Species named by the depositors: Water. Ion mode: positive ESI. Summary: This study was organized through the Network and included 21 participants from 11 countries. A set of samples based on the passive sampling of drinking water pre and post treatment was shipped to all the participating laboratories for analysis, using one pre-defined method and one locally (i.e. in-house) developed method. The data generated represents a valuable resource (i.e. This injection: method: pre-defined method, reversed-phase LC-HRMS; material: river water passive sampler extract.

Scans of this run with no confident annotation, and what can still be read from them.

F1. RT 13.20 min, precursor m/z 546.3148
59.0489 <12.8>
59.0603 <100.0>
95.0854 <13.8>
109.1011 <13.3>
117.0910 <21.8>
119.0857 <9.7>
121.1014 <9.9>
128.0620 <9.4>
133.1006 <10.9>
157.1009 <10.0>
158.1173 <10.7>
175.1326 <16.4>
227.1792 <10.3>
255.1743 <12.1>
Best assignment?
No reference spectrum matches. Formula: undetermined. By mass alone: 158.1173 C8H16NO2+, 157.1009 C12H13+, 121.1014 C9H13+, 119.0857 C9H11+, 117.0910 C6H13O2+, 109.1011 C8H13+, 95.0854 C7H11+, 59.0603 C2H7N2+, 59.0489 C3H7O+.

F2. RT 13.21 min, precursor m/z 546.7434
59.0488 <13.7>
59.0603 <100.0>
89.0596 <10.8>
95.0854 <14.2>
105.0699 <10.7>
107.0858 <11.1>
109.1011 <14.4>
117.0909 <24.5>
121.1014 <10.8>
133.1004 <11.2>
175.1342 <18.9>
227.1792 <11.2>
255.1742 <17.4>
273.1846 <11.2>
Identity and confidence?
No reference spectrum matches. Formula: undetermined. By mass alone: 121.1014 C9H13+, 117.0909 C6H13O2+, 109.1011 C8H13+, 107.0858 C8H11+, 105.0699 C8H9+, 95.0854 C7H11+, 89.0596 C4H9O2+, 59.0603 C2H7N2+, 59.0488 C3H7O+.

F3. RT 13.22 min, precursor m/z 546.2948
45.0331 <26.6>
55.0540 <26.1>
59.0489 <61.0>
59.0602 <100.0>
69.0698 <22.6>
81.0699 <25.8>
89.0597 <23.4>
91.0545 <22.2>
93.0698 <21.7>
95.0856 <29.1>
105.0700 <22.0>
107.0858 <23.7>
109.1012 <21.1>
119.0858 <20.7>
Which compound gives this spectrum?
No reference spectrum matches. Formula: undetermined. By mass alone: 119.0858 C9H11+, 109.1012 C8H13+, 107.0858 C8H11+, 105.0700 C8H9+, 95.0856 C7H11+, 93.0698 C7H9+, 91.0545 C7H7+, 89.0597 C4H9O2+, 81.0699 C6H9+, 69.0698 C5H9+, 59.0602 C2H7N2+, 59.0489 C3H7O+, 55.0540 C4H7+, 45.0331 C2H5O+. Often a marker: 91.0545 (benzyl or tropylium), 89.0597 (polyethylene glycol unit); isomers are possible.

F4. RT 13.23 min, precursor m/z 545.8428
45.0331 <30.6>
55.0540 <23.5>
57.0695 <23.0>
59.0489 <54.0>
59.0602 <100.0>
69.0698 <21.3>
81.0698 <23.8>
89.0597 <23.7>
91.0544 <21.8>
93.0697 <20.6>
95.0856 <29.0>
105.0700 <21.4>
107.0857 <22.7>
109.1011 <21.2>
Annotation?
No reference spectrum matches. Formula: undetermined. By mass alone: 109.1011 C8H13+, 107.0857 C8H11+, 105.0700 C8H9+, 95.0856 C7H11+, 93.0697 C7H9+, 91.0544 C7H7+, 89.0597 C4H9O2+, 81.0698 C6H9+, 69.0698 C5H9+, 59.0602 C2H7N2+, 59.0489 C3H7O+, 57.0695 C4H9+, 55.0540 C4H7+, 45.0331 C2H5O+. Often a marker: 91.0544 (benzyl or tropylium), 89.0597 (polyethylene glycol unit); isomers are possible.

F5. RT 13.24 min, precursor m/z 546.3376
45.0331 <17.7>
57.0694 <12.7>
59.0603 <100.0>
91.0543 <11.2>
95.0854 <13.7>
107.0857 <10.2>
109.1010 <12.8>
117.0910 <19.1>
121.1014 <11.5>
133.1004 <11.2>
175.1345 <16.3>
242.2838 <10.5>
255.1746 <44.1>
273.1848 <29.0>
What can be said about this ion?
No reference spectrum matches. Formula: undetermined. By mass alone: 121.1014 C9H13+, 117.0910 C6H13O2+, 109.1010 C8H13+, 107.0857 C8H11+, 95.0854 C7H11+, 91.0543 C7H7+, 59.0603 C2H7N2+, 45.0331 C2H5O+.

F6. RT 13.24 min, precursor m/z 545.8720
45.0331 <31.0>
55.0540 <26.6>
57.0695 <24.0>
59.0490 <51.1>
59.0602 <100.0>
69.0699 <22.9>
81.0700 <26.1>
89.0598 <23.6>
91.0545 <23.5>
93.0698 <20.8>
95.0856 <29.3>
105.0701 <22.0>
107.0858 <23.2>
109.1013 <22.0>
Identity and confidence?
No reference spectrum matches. Formula: undetermined. By mass alone: 109.1013 C8H13+, 107.0858 C8H11+, 105.0701 C8H9+, 95.0856 C7H11+, 93.0698 C7H9+, 91.0545 C7H7+, 89.0598 C4H9O2+, 81.0700 C6H9+, 69.0699 C5H9+, 59.0602 C2H7N2+, 59.0490 C3H7O+, 57.0695 C4H9+, 55.0540 C4H7+, 45.0331 C2H5O+. Often a marker: 91.0545 (benzyl or tropylium), 89.0598 (polyethylene glycol unit); isomers are possible.

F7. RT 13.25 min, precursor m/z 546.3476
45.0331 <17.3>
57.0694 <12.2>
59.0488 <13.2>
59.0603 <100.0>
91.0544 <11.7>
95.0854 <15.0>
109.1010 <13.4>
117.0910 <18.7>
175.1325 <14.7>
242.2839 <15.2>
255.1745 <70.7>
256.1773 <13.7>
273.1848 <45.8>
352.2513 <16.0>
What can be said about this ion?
Tentative composition C24H52NO12+. The call may need more than this one scan. Estimated probability 0.70.
Fragment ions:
  273.1848 C18H25O2+
  255.1745 C18H23O+
  242.2839 C16H36N+
  175.1325 C9H19O3+
  117.0910 C6H13O2+
  109.1010 C8H13+
  95.0854 C7H11+
  91.0544 C7H7+
  59.0488 C3H7O+
  57.0694 C4H9+
  45.0331 C2H5O+
Candidates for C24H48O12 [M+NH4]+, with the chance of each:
  0.05 CC(CO)OCC(C)OCC(C)OCC(C)OCC(C)OCC(C)OC1OC(CO)C(O)C(O)C1O (in silico)
  0.05 CC(O)COC(C)COC(C)COC(C)COC(C)COC(C)COC1OC(CO)C(O)C(O)C1O (in silico)
  0.90 something else

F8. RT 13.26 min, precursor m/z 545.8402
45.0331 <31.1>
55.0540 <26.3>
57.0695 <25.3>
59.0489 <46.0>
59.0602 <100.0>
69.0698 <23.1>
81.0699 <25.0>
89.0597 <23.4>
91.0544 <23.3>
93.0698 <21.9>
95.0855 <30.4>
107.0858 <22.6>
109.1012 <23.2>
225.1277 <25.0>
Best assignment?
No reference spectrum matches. Formula: undetermined. By mass alone: 109.1012 C8H13+, 107.0858 C8H11+, 95.0855 C7H11+, 93.0698 C7H9+, 91.0544 C7H7+, 89.0597 C4H9O2+, 81.0699 C6H9+, 69.0698 C5H9+, 59.0602 C2H7N2+, 59.0489 C3H7O+, 57.0695 C4H9+, 55.0540 C4H7+, 45.0331 C2H5O+. Often a marker: 91.0544 (benzyl or tropylium), 89.0597 (polyethylene glycol unit); isomers are possible.

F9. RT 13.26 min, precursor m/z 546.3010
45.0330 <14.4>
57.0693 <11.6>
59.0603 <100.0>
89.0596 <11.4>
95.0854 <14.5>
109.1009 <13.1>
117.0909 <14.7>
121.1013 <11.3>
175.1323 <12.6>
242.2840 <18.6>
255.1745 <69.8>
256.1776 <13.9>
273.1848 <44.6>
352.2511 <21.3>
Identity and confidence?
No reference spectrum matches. Formula: undetermined. By mass alone: 121.1013 C9H13+, 117.0909 C6H13O2+, 109.1009 C8H13+, 95.0854 C7H11+, 89.0596 C4H9O2+, 59.0603 C2H7N2+.

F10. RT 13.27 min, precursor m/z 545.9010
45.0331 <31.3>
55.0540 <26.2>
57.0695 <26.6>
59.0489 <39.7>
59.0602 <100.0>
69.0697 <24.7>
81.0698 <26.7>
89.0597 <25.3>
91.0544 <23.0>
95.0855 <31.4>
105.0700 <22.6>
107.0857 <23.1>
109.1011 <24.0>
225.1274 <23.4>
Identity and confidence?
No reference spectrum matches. Formula: undetermined. By mass alone: 109.1011 C8H13+, 107.0857 C8H11+, 105.0700 C8H9+, 95.0855 C7H11+, 91.0544 C7H7+, 89.0597 C4H9O2+, 81.0698 C6H9+, 69.0697 C5H9+, 59.0602 C2H7N2+, 59.0489 C3H7O+, 57.0695 C4H9+, 55.0540 C4H7+, 45.0331 C2H5O+. Often a marker: 91.0544 (benzyl or tropylium), 89.0597 (polyethylene glycol unit); isomers are possible.

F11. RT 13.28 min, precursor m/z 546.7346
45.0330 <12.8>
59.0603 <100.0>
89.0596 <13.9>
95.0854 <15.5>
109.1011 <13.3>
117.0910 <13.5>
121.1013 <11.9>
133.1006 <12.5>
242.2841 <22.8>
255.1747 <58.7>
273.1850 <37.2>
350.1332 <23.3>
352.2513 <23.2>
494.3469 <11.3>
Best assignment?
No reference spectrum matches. Formula: undetermined. By mass alone: 121.1013 C9H13+, 117.0910 C6H13O2+, 109.1011 C8H13+, 95.0854 C7H11+, 89.0596 C4H9O2+, 59.0603 C2H7N2+.

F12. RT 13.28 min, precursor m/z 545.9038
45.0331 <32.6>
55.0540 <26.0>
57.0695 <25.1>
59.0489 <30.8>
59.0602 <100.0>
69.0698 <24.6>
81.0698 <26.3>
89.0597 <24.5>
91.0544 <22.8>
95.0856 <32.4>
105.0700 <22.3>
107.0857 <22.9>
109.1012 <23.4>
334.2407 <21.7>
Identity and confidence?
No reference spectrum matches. Formula: undetermined. By mass alone: 109.1012 C8H13+, 107.0857 C8H11+, 105.0700 C8H9+, 95.0856 C7H11+, 91.0544 C7H7+, 89.0597 C4H9O2+, 81.0698 C6H9+, 69.0698 C5H9+, 59.0602 C2H7N2+, 59.0489 C3H7O+, 57.0695 C4H9+, 55.0540 C4H7+, 45.0331 C2H5O+. Often a marker: 91.0544 (benzyl or tropylium), 89.0597 (polyethylene glycol unit); isomers are possible.

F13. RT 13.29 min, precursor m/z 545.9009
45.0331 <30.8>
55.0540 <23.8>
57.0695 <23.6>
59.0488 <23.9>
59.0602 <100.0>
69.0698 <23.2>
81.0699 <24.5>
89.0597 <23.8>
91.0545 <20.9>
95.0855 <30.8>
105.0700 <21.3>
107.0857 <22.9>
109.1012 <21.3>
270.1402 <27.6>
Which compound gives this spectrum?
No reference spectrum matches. Formula: undetermined. By mass alone: 109.1012 C8H13+, 107.0857 C8H11+, 105.0700 C8H9+, 95.0855 C7H11+, 91.0545 C7H7+, 89.0597 C4H9O2+, 81.0699 C6H9+, 69.0698 C5H9+, 59.0602 C2H7N2+, 59.0488 C3H7O+, 57.0695 C4H9+, 55.0540 C4H7+, 45.0331 C2H5O+. Often a marker: 91.0545 (benzyl or tropylium), 89.0597 (polyethylene glycol unit); isomers are possible.

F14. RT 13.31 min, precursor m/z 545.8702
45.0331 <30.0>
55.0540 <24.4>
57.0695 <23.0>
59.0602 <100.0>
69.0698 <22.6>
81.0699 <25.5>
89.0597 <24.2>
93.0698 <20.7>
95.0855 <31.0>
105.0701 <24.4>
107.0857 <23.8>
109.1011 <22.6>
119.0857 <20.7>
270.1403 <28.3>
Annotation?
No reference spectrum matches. Formula: undetermined. By mass alone: 119.0857 C9H11+, 109.1011 C8H13+, 107.0857 C8H11+, 105.0701 C8H9+, 95.0855 C7H11+, 93.0698 C7H9+, 89.0597 C4H9O2+, 81.0699 C6H9+, 69.0698 C5H9+, 59.0602 C2H7N2+, 57.0695 C4H9+, 55.0540 C4H7+, 45.0331 C2H5O+. Often a marker: 89.0597 (polyethylene glycol unit); isomers are possible.

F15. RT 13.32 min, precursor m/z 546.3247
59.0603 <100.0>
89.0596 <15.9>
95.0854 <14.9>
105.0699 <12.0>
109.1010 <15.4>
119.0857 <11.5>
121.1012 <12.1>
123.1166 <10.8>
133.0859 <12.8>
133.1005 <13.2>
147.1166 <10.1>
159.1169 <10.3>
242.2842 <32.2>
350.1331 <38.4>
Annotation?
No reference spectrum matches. Formula: undetermined. By mass alone: 159.1169 C12H15+, 147.1166 C11H15+, 123.1166 C9H15+, 121.1012 C9H13+, 119.0857 C9H11+, 109.1010 C8H13+, 105.0699 C8H9+, 95.0854 C7H11+, 89.0596 C4H9O2+, 59.0603 C2H7N2+. Often a marker: 89.0596 (polyethylene glycol unit); isomers are possible.

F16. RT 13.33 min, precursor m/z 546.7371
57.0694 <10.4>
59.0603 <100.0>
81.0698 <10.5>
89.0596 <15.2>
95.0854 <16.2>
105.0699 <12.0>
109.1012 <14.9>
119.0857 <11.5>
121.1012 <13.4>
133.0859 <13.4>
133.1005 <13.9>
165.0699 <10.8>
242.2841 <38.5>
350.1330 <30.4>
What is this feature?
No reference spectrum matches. Formula: undetermined. By mass alone: 121.1012 C9H13+, 119.0857 C9H11+, 109.1012 C8H13+, 105.0699 C8H9+, 95.0854 C7H11+, 89.0596 C4H9O2+, 81.0698 C6H9+, 59.0603 C2H7N2+. Often a marker: 89.0596 (polyethylene glycol unit); isomers are possible.

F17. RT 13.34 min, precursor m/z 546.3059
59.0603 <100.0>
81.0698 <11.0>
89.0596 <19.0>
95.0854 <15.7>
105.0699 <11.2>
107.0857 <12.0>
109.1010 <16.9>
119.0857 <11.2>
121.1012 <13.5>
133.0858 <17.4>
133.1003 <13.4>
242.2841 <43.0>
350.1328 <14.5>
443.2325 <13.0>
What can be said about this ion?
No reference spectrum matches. Formula: undetermined. By mass alone: 121.1012 C9H13+, 119.0857 C9H11+, 109.1010 C8H13+, 107.0857 C8H11+, 105.0699 C8H9+, 95.0854 C7H11+, 89.0596 C4H9O2+, 81.0698 C6H9+, 59.0603 C2H7N2+. Often a marker: 89.0596 (polyethylene glycol unit); isomers are possible.

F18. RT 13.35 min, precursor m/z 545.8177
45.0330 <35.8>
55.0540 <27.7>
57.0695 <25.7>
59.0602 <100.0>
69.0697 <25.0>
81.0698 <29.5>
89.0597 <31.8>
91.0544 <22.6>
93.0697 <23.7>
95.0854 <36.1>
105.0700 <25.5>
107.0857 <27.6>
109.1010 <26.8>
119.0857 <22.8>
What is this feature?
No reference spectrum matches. Formula: undetermined. By mass alone: 119.0857 C9H11+, 109.1010 C8H13+, 107.0857 C8H11+, 105.0700 C8H9+, 95.0854 C7H11+, 93.0697 C7H9+, 91.0544 C7H7+, 89.0597 C4H9O2+, 81.0698 C6H9+, 69.0697 C5H9+, 59.0602 C2H7N2+, 57.0695 C4H9+, 55.0540 C4H7+. Often a marker: 91.0544 (benzyl or tropylium), 89.0597 (polyethylene glycol unit); isomers are possible.

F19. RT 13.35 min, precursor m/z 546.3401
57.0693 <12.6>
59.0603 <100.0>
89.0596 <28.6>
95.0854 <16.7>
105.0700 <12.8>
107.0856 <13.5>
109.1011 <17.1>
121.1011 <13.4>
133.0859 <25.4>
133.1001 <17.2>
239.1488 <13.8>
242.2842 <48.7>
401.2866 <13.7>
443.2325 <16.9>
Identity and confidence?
Tentative composition C31H48NO7+. The call may need more than this one scan. Estimated probability 0.52.
Fragment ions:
  242.2842 C16H36N+
  239.1488 C10H23O6+
  121.1011 C9H13+
  109.1011 C8H13+
  107.0856 C8H11+
  105.0700 C8H9+
  95.0854 C7H11+
  57.0693 C4H9+

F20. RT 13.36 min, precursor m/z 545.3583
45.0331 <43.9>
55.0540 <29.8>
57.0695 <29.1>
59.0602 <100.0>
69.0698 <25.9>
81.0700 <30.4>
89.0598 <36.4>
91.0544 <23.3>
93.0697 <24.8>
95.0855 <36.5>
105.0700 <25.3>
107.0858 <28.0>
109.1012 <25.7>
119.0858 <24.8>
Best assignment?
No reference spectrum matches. Formula: undetermined. By mass alone: 119.0858 C9H11+, 109.1012 C8H13+, 107.0858 C8H11+, 105.0700 C8H9+, 95.0855 C7H11+, 93.0697 C7H9+, 91.0544 C7H7+, 89.0598 C4H9O2+, 81.0700 C6H9+, 69.0698 C5H9+, 59.0602 C2H7N2+, 57.0695 C4H9+, 55.0540 C4H7+, 45.0331 C2H5O+. Often a marker: 91.0544 (benzyl or tropylium), 89.0598 (polyethylene glycol unit); isomers are possible.

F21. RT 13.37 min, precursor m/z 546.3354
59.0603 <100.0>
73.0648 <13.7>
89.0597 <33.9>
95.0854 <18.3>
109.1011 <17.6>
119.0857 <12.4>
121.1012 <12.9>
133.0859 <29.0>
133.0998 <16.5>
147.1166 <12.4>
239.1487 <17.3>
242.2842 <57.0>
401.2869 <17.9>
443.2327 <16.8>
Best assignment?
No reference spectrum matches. Formula: undetermined. By mass alone: 147.1166 C11H15+, 121.1012 C9H13+, 119.0857 C9H11+, 109.1011 C8H13+, 95.0854 C7H11+, 89.0597 C4H9O2+, 73.0648 C4H9O+, 59.0603 C2H7N2+. Often a marker: 89.0597 (polyethylene glycol unit); isomers are possible.

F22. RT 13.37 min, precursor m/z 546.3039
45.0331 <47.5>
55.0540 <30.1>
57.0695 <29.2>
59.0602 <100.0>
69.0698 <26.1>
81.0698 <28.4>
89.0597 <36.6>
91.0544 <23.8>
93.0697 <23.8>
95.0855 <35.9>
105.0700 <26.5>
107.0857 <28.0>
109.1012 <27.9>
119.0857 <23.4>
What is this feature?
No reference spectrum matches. Formula: undetermined. By mass alone: 119.0857 C9H11+, 109.1012 C8H13+, 107.0857 C8H11+, 105.0700 C8H9+, 95.0855 C7H11+, 93.0697 C7H9+, 91.0544 C7H7+, 89.0597 C4H9O2+, 81.0698 C6H9+, 69.0698 C5H9+, 59.0602 C2H7N2+, 57.0695 C4H9+, 55.0540 C4H7+, 45.0331 C2H5O+. Often a marker: 91.0544 (benzyl or tropylium), 89.0597 (polyethylene glycol unit); isomers are possible.

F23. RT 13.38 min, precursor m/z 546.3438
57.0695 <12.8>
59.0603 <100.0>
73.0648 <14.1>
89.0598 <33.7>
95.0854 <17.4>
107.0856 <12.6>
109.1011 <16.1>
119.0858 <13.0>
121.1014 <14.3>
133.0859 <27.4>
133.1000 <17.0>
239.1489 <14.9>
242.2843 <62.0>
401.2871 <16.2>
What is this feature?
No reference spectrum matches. Formula: undetermined. By mass alone: 121.1014 C9H13+, 119.0858 C9H11+, 109.1011 C8H13+, 107.0856 C8H11+, 95.0854 C7H11+, 89.0598 C4H9O2+, 73.0648 C4H9O+, 59.0603 C2H7N2+, 57.0695 C4H9+. Often a marker: 89.0598 (polyethylene glycol unit); isomers are possible.

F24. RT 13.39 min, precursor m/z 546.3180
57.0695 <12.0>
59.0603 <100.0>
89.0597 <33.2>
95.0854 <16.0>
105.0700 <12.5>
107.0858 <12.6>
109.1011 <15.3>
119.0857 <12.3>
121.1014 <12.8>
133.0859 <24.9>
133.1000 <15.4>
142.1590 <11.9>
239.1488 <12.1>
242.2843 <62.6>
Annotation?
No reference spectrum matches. Formula: undetermined. By mass alone: 142.1590 C9H20N+, 121.1014 C9H13+, 119.0857 C9H11+, 109.1011 C8H13+, 107.0858 C8H11+, 105.0700 C8H9+, 95.0854 C7H11+, 89.0597 C4H9O2+, 59.0603 C2H7N2+, 57.0695 C4H9+. Often a marker: 89.0597 (polyethylene glycol unit); isomers are possible.

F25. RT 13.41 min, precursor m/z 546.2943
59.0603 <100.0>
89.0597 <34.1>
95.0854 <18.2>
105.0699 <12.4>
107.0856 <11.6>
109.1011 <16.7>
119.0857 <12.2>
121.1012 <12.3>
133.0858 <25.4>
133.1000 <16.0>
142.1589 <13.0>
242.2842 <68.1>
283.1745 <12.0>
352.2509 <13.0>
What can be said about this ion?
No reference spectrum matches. Formula: undetermined. By mass alone: 142.1589 C9H20N+, 121.1012 C9H13+, 119.0857 C9H11+, 109.1011 C8H13+, 107.0856 C8H11+, 105.0699 C8H9+, 95.0854 C7H11+, 89.0597 C4H9O2+, 59.0603 C2H7N2+. Often a marker: 89.0597 (polyethylene glycol unit); isomers are possible.

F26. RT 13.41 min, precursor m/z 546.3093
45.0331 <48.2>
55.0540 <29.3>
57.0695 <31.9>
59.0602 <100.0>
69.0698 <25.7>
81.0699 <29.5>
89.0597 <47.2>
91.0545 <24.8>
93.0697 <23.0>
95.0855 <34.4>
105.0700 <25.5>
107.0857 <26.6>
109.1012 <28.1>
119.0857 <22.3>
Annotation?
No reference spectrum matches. Formula: undetermined. By mass alone: 119.0857 C9H11+, 109.1012 C8H13+, 107.0857 C8H11+, 105.0700 C8H9+, 95.0855 C7H11+, 93.0697 C7H9+, 91.0545 C7H7+, 89.0597 C4H9O2+, 81.0699 C6H9+, 69.0698 C5H9+, 59.0602 C2H7N2+, 57.0695 C4H9+, 55.0540 C4H7+, 45.0331 C2H5O+. Often a marker: 91.0545 (benzyl or tropylium), 89.0597 (polyethylene glycol unit); isomers are possible.

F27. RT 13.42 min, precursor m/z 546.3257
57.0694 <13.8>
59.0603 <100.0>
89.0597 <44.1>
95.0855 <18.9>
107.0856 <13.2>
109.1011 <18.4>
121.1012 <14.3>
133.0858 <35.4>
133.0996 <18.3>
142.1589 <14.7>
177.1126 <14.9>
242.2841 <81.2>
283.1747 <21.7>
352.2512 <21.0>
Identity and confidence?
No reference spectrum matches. Formula: undetermined. By mass alone: 142.1589 C9H20N+, 121.1012 C9H13+, 109.1011 C8H13+, 107.0856 C8H11+, 95.0855 C7H11+, 89.0597 C4H9O2+, 59.0603 C2H7N2+. Often a marker: 89.0597 (polyethylene glycol unit); isomers are possible.

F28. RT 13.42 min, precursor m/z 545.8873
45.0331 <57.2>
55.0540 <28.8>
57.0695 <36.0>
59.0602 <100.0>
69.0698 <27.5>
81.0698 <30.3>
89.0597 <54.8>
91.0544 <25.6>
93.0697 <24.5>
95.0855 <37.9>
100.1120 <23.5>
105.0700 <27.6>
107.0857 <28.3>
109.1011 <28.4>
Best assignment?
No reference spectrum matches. Formula: undetermined. By mass alone: 109.1011 C8H13+, 107.0857 C8H11+, 105.0700 C8H9+, 100.1120 C6H14N+, 95.0855 C7H11+, 93.0697 C7H9+, 91.0544 C7H7+, 89.0597 C4H9O2+, 81.0698 C6H9+, 69.0698 C5H9+, 59.0602 C2H7N2+, 57.0695 C4H9+, 55.0540 C4H7+, 45.0331 C2H5O+. Often a marker: 91.0544 (benzyl or tropylium), 89.0597 (polyethylene glycol unit); isomers are possible.

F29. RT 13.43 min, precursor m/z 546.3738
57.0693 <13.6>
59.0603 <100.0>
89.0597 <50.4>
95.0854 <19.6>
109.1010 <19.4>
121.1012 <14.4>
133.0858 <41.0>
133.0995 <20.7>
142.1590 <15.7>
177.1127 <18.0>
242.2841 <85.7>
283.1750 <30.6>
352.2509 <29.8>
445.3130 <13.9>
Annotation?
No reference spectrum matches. Formula candidates: C27H52N3O8+ 0.15. By mass alone: 142.1590 C9H20N+, 121.1012 C9H13+, 109.1010 C8H13+, 95.0854 C7H11+, 89.0597 C4H9O2+, 59.0603 C2H7N2+. Often a marker: 89.0597 (polyethylene glycol unit); isomers are possible.
